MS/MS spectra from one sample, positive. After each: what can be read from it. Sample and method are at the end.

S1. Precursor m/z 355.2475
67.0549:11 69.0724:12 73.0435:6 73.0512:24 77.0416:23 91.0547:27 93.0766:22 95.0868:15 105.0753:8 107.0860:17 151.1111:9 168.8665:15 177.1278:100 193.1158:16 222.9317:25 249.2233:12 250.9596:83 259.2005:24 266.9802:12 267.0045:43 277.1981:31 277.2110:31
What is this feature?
Likely formula C20H34O5 ([M+H]+, ion C20H35O5+). Much of the strong signal is not assigned to this ion. tR 23.5 min.

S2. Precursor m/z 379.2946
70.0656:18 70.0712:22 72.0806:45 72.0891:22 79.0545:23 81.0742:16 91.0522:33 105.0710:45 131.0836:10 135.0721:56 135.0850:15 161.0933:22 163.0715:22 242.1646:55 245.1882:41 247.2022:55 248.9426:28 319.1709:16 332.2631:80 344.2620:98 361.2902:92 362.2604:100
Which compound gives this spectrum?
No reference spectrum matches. No confident formula. Small ions: 105.0710 C8H9+, 79.0545 C6H7+, 72.0806 C4H10N+, 70.0656 C4H8N+. tR 23.5 min.

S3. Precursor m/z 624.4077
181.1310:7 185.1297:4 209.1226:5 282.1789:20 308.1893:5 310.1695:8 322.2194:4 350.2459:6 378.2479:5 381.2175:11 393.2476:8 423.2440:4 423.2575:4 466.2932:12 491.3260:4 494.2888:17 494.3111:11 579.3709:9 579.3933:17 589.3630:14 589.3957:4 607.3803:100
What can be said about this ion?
Best ion formula, uncertain: C30H54N7O7+. This ion alone may not settle the call. Confidence 0.71. tR 23.5 min.
Fragment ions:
  181.1310 = C5H17N4O3+
  381.2175 = C20H31NO6+•
  494.2888 = C25H40N3O7+
  607.3803 = C30H51N6O7+

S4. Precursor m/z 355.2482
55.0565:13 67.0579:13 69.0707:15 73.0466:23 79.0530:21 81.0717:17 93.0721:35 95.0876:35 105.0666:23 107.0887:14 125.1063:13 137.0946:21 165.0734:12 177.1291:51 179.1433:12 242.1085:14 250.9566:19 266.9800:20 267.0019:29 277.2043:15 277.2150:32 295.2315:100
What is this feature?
Best ion formula, uncertain: C20H35O5+. Much of the strong signal is not assigned to this ion. tR 23.6 min.

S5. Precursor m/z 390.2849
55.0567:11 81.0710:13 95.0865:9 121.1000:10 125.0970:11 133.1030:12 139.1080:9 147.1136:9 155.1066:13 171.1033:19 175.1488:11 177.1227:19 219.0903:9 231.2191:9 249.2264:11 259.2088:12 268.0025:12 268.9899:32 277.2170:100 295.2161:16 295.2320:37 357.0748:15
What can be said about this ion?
Best ion formula, uncertain: C20H40NO6+. Confidence 0.57. tR 23.6 min.
Fragment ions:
  81.0710 = C6H9+
  95.0865 = C7H11+
  125.0970 = C8H13O+
  155.1066 = C9H15O2+
  171.1033 = C12H13N+•
  175.1488 = C13H19+
  277.2170 = C18H29O2+
  295.2161 = C17H29NO3+•

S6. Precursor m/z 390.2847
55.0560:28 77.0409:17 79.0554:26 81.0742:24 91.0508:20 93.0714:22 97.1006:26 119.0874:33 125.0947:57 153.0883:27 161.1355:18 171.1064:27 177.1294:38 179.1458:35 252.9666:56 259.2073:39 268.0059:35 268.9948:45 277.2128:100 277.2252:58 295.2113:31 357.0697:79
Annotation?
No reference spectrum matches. No confident formula. Small ions: 97.1006 C7H13+, 79.0554 C6H7+. tR 23.6 min.

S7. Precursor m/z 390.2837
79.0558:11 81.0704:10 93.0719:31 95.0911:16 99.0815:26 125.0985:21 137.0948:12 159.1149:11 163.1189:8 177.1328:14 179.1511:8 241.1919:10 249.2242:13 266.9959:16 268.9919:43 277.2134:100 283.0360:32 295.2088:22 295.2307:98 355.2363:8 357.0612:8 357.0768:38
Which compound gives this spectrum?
Best ion formula, uncertain: C20H40NO6+. Much of the strong signal is not assigned to this ion. tR 23.7 min.

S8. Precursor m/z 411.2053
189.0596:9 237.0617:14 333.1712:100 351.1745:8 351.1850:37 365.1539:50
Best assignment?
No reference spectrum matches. Tentative formulas, best first: C19H31N4O4S+ 0.10. Losses from the precursor: C2H4O2 to 351.1850. tR 23.8 min.

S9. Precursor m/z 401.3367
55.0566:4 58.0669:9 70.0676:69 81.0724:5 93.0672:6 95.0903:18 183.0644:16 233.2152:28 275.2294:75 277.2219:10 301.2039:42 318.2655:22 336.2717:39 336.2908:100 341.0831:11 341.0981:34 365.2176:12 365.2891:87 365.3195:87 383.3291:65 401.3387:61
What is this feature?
Best ion formula, uncertain: C22H45N2O4+. This spectrum alone may not be enough to confirm it. tR 23.9 min.

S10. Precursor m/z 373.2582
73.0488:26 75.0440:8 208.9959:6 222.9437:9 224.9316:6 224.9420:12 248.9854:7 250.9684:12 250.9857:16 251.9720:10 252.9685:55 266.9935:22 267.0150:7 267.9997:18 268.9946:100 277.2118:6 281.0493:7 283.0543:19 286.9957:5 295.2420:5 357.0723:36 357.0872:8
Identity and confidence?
Best ion formula, uncertain: C20H37O6+. This ion alone may not settle the call. Much of the strong signal is not assigned to this ion. tR 24.2 min.

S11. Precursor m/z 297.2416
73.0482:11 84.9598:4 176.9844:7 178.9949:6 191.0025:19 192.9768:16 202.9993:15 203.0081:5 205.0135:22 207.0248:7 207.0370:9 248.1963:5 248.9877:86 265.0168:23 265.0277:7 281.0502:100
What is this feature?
Likely siloxane background ion. Confidence 0.95. tR 24.2 min.

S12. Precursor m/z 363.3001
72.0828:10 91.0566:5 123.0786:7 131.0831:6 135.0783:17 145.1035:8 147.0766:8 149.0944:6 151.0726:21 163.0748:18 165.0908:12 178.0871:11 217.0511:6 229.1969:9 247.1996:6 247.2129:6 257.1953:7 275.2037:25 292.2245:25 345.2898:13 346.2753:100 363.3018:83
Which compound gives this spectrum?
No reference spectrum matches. Tentative formulas, best first: C22H39N2O2+ 0.91. If right, neutral C22H38N2O2, [M+H]+. If C22H39N2O2+: main product ions: 346.2753 C22H36NO2+, 345.2898 C22H37N2O+, 229.1969 C17H25+, 178.0871 C10H12NO2+, 165.0908 C10H13O2+, 163.0748 C10H11O2+. Losses from the precursor: NH3 to 346.2753, H2O to 345.2898. tR 24.3 min.

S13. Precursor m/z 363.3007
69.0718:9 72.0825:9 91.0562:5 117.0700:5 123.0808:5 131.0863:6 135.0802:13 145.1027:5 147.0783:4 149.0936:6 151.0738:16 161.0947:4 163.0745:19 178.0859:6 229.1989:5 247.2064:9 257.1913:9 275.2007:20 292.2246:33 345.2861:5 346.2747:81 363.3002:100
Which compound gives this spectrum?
Likely formula C22H38N2O2 ([M+H]+, ion C22H39N2O2+). Confidence 0.81. tR 24.3 min.
Fragment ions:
  117.0700 = C9H9+
  123.0808 = C8H11O+
  131.0863 = C10H11+
  135.0802 = C9H11O+
  163.0745 = C10H11O2+
  178.0859 = C10H12NO2+
  247.2064 = C17H27O+
  275.2007 = C18H27O2+
  346.2747 = C22H36NO2+
  363.3002 = C22H39N2O2+ precursor

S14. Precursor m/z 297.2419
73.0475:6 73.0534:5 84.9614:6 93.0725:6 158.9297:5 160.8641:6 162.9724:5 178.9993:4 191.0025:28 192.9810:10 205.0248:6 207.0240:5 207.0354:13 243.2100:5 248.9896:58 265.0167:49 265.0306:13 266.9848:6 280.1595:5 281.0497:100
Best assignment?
Likely siloxane background ion. Confidence 0.95. tR 24.3 min.

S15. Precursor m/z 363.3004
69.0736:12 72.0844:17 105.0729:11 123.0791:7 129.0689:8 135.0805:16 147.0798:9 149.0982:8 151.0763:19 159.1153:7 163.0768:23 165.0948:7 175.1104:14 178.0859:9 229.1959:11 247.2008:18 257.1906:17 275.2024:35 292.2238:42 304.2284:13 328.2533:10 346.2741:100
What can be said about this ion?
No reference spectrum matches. No confident formula. Losses from the precursor: NH3 to 346.2741, C3H9N to 304.2284. tR 24.3 min.

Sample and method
Source given for the study: vinegar
Instrument: Agilent 5977B,  TripleTOF5600
Material: commercial vinegar
Data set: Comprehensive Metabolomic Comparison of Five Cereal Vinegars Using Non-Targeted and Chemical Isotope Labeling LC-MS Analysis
